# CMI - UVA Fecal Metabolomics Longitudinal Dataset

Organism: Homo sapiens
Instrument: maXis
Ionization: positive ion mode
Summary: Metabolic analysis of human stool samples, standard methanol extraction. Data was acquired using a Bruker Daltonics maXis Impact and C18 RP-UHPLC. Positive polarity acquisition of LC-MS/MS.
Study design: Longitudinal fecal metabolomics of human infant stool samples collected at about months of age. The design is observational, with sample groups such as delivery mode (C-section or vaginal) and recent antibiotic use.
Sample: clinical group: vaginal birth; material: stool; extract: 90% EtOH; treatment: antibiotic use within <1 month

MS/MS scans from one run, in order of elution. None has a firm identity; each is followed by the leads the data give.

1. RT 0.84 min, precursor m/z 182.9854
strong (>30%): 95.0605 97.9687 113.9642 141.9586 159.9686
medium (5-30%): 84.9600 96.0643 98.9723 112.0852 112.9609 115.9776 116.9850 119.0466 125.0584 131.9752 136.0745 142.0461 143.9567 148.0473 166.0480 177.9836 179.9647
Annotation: Likely inorganic or metal-containing ion.

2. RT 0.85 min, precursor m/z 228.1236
strong (>30%): 149.0593 [C9H9O2+ (loss of C2H9NO2)]
medium (5-30%): 84.9601 88.0774 98.1000 99.0441 [C5H7O2+] 99.0803 [C6H11O+] 105.0335 [C7H5O+] 127.0419 131.0010 142.0850 147.0398 150.0631 151.1261 161.0102 162.1043 167.0654 168.0547 205.0422 211.1028 212.1063 215.0250 228.1200
Annotation: Tentative composition C11H18NO4+.

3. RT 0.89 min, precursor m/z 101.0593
strong (>30%): 83.0493 [C5H7O+ (loss of H2O)] 101.0605 [C5H9O2+ (precursor)]
medium (5-30%): 84.9600 97.9928
Annotation: Tentative composition C5H9O2+.

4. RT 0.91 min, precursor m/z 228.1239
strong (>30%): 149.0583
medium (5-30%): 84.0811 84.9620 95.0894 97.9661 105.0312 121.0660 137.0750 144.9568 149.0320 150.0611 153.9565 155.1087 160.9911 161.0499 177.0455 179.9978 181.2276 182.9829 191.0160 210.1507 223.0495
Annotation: Composition C11H18NO4+; not identified further. This scan alone may not settle the call. Some main peaks are unassigned, so the spectrum may be mixed.

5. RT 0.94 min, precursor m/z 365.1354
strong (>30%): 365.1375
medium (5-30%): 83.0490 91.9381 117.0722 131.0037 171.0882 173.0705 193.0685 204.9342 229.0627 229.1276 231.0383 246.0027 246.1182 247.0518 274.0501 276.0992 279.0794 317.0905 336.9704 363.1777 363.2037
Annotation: Tentative composition C20H22NaO5+. This scan alone may not settle the call.

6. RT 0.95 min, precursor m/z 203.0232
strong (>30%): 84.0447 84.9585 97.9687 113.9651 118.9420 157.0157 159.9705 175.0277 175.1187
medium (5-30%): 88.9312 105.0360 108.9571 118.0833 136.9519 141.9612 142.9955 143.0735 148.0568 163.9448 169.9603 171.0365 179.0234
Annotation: Neutral losses: CO to 175.0277. Small ions: 84.0447 C4H6NO+.

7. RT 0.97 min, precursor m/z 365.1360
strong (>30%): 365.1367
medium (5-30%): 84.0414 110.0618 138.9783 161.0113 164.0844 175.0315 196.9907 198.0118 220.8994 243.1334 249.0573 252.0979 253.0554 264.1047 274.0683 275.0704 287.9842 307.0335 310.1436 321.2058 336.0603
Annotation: Tentative composition C20H22NaO5+. This scan alone may not settle the call.

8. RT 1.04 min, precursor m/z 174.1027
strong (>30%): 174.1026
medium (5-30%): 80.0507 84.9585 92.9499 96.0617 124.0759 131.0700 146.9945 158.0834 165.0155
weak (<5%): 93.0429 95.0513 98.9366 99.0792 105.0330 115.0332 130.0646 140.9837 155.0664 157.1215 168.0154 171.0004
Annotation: Small ions: 130.0646 C9H8N+, 105.0330 C7H5O+.
